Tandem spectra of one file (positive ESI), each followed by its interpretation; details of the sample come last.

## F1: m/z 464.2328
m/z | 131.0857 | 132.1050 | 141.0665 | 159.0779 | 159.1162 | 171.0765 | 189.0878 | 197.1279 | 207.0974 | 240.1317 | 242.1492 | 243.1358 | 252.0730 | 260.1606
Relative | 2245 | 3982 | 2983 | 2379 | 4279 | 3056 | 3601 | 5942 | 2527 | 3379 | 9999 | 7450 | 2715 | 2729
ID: Low-mass fragments fit 171.0765 C7H11N2O3+, 131.0857 C10H11+. Elutes at 1.0 min.

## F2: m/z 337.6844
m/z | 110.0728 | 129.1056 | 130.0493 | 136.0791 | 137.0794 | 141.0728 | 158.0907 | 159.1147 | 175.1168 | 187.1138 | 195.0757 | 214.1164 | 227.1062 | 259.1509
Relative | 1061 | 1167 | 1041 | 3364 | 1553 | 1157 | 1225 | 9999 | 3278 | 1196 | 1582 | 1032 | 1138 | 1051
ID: Low-mass fragments fit 130.0493 C5H8NO3+. Elutes at 1.1 min.

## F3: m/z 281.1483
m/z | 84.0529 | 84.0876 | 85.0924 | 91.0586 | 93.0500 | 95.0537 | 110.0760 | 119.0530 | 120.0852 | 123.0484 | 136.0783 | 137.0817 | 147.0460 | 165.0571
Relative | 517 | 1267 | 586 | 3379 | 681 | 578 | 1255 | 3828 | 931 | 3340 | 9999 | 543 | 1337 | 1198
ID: Ion formula C14H21N2O4+; adduct and structure open. This scan alone may not settle the call. Much of the strong signal is not assigned to this ion. Elutes at 1.5 min.

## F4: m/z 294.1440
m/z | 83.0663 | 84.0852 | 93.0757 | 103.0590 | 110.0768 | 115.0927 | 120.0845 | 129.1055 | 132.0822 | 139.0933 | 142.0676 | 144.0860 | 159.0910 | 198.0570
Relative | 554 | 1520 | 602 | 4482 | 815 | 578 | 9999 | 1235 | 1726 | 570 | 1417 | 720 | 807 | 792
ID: Tentative composition C14H20N3O4+. This ion alone may not settle the call. Much of the strong signal is not assigned to this ion. Elutes at 1.5 min.

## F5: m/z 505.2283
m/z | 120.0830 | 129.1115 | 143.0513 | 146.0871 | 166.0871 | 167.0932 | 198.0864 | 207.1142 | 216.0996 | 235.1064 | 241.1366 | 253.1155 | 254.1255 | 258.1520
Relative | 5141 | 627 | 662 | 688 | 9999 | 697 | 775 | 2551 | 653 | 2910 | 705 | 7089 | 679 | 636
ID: The ion at 253.1155 would be the monomer if this is a proton-bound dimer. Low-mass fragments fit 166.0871 C9H12NO2+. Elutes at 1.7 min.

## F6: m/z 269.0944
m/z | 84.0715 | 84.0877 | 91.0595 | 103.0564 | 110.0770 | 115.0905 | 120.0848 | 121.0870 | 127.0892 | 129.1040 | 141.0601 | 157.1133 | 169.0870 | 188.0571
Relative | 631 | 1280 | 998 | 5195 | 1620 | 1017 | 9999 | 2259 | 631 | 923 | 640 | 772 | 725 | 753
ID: Tentative composition C12H17N2O3S+. Elutes at 2.0 min.

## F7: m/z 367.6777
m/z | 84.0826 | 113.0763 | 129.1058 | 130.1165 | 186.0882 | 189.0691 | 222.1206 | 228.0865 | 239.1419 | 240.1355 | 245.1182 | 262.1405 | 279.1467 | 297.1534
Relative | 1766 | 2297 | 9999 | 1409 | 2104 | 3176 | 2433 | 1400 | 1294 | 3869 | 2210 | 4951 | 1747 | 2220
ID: No annotation. Elutes at 2.1 min.

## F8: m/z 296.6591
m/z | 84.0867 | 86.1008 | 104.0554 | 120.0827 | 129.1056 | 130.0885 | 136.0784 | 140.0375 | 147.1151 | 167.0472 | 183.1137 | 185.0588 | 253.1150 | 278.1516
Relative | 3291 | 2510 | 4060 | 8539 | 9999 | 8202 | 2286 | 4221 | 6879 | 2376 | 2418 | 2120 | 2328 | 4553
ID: No confident match or formula. Elutes at 2.2 min.

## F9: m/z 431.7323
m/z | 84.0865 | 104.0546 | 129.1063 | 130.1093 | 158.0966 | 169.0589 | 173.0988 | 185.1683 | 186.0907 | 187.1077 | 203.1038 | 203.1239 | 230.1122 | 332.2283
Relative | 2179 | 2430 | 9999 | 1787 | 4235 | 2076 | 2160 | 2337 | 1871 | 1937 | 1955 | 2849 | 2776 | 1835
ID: Low-mass fragments fit 158.0966 C11H12N+. Elutes at 2.4 min.

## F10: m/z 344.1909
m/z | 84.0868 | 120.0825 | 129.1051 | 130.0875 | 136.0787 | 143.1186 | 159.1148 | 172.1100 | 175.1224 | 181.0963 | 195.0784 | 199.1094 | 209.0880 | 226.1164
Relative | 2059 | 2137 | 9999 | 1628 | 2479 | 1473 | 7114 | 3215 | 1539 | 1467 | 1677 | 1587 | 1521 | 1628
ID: Low-mass fragments fit 143.1186 C7H15N2O+. Elutes at 2.4 min.

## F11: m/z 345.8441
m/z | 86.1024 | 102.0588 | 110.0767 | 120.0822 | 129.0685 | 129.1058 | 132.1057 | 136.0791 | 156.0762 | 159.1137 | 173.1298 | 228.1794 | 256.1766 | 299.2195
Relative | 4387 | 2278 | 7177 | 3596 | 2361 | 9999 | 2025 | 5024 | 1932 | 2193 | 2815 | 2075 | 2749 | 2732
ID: No confident match or formula. Elutes at 2.5 min.

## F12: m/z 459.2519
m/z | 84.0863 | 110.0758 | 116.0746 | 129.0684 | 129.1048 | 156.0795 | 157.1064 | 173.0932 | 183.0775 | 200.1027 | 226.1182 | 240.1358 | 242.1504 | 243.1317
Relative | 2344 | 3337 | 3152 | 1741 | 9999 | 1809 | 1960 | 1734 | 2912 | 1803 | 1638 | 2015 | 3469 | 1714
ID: No confident match or formula. Elutes at 2.5 min.

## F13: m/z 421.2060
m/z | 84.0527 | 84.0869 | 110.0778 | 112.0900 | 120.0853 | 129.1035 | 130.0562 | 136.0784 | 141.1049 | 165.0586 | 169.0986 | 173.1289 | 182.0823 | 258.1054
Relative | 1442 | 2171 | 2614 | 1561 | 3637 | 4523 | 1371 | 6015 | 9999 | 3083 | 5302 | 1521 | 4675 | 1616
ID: Low-mass fragments fit 173.1289 C8H17N2O2+. Elutes at 2.5 min.

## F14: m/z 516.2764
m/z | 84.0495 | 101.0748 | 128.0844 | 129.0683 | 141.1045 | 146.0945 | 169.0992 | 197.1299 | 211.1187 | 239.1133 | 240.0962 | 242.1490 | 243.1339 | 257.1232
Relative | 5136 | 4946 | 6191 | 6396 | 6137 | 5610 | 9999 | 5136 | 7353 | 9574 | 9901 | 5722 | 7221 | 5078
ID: Likely formula C21H37N7O8 ([M+H]+, ion C21H38N7O8+). Elutes at 2.5 min.
Fragment ions: 243.1339 = C11H19N2O4+ | 257.1232 = C9H21O8+
Candidates for C21H37N7O8 [M+H]+, with the chance of each: CC(C)CC(NC(=O)C(CCC(N)=O)NC(=O)C(CCC(N)=O)NC(=O)C(N)CCC(N)=O)C(=O)O (in silico), p=0.09 | CCC(C)C(NC(=O)C(CCC(N)=O)NC(=O)C(CCC(N)=O)NC(=O)C(N)CCC(N)=O)C(=O)O (in silico), p=0.07 | not listed, p=0.84

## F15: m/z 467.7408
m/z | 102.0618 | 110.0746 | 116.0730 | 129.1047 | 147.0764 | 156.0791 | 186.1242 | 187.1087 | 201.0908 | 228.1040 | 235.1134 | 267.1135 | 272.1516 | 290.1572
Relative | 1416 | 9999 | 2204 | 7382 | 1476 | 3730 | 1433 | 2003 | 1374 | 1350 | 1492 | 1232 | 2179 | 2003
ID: Low-mass fragments fit 147.0764 C5H11N2O3+. Elutes at 2.5 min.

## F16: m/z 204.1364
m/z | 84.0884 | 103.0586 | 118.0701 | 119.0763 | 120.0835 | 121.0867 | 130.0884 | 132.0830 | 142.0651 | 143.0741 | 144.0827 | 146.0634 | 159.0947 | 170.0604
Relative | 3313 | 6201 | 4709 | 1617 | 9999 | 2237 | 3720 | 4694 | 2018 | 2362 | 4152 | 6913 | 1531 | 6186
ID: No confident match or formula. Elutes at 2.5 min.

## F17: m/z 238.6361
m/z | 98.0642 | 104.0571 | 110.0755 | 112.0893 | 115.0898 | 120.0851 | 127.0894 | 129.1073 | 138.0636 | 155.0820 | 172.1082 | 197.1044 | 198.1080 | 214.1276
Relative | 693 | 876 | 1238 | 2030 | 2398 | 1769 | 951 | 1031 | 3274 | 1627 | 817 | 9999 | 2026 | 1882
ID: No annotation. Elutes at 2.5 min.

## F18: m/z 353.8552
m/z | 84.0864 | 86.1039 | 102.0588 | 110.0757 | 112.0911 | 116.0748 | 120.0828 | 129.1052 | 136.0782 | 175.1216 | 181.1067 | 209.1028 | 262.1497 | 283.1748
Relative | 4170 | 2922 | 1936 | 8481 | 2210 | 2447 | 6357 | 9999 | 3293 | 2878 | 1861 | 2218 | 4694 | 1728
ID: No confident match or formula. Elutes at 2.5 min.

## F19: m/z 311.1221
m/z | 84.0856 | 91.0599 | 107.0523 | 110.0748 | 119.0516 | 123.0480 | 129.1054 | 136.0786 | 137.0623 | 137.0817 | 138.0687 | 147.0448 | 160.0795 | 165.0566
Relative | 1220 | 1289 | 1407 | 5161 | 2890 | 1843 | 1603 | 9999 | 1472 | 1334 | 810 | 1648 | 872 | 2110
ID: Tentative composition C14H19N2O6+. Much of the strong signal is not assigned to this ion. Elutes at 2.6 min.

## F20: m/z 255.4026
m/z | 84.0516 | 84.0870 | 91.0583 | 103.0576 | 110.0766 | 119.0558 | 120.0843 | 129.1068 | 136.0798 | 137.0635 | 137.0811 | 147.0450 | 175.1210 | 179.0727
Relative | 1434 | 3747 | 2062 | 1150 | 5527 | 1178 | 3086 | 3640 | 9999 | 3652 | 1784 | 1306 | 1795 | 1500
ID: Not annotated. Elutes at 2.6 min.

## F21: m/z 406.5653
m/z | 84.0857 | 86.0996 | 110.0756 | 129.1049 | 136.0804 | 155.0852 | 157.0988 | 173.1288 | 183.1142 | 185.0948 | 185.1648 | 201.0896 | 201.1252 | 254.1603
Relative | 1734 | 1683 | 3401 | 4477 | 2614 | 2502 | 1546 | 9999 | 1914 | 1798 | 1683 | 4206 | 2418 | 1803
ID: Low-mass fragments fit 173.1288 C8H17N2O2+, 155.0852 C12H11+. Elutes at 2.6 min.

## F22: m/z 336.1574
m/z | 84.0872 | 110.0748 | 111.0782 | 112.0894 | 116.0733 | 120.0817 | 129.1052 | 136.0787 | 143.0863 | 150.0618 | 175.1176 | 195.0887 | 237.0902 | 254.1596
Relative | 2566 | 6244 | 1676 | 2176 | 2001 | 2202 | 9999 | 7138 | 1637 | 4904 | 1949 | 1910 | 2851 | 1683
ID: Low-mass fragments fit 143.0863 C11H11+, 120.0817 C8H10N+. Often a marker: 120.0817 (phenylalanine immonium); isomers are possible. Elutes at 2.6 min.

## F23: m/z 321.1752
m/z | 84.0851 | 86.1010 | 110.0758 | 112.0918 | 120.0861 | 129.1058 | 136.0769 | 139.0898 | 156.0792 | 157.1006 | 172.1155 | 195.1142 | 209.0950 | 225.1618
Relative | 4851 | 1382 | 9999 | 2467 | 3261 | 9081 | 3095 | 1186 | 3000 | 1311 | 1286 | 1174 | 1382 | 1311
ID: Unassigned. Elutes at 2.6 min.

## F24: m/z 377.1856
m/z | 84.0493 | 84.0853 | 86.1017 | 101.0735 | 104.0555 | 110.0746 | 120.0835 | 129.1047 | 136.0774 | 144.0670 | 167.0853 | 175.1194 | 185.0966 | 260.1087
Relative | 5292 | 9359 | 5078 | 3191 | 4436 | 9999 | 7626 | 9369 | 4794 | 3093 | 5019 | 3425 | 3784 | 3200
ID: Not annotated. Elutes at 2.6 min.

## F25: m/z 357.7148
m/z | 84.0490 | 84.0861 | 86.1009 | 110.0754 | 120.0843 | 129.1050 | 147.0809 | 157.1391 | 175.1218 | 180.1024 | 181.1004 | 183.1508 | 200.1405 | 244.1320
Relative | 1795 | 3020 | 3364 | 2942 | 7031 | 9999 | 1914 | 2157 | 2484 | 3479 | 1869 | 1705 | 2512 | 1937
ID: No confident match or formula. Elutes at 2.6 min.

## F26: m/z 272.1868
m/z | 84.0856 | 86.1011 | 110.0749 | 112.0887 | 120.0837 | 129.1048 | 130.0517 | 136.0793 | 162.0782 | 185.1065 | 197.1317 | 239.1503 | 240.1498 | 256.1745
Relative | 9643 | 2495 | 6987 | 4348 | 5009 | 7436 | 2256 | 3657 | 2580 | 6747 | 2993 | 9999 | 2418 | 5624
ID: No annotation. Elutes at 2.7 min.

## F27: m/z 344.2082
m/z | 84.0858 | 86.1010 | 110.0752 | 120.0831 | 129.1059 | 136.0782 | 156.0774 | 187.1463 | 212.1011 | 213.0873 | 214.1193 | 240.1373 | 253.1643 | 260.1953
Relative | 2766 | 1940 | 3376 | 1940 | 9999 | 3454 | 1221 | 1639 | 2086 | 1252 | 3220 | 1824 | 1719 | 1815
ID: Unknown. Elutes at 2.7 min.

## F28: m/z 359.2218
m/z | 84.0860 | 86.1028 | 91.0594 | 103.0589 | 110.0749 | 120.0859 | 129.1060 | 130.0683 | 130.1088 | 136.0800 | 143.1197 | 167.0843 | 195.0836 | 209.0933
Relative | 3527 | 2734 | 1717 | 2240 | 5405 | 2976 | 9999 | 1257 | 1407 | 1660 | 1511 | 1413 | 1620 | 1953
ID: Not annotated. Elutes at 2.7 min.

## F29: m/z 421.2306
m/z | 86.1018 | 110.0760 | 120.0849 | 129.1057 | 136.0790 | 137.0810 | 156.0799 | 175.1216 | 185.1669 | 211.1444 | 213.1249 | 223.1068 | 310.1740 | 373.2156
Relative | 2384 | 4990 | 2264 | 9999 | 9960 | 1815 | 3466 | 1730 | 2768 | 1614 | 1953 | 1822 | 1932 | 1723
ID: Unassigned. Elutes at 2.8 min.

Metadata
Organism: Mus musculus
MS platform: maXis 4G
Preparation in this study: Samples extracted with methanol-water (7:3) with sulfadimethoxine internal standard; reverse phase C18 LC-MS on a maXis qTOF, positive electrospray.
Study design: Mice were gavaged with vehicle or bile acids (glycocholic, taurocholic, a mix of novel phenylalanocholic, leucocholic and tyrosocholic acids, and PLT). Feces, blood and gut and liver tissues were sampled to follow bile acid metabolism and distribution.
Material: stomach
Treatment: taurocholic acid gavage
Extract: methanol-water (7:3)
Title: Bile acids gavage experiment
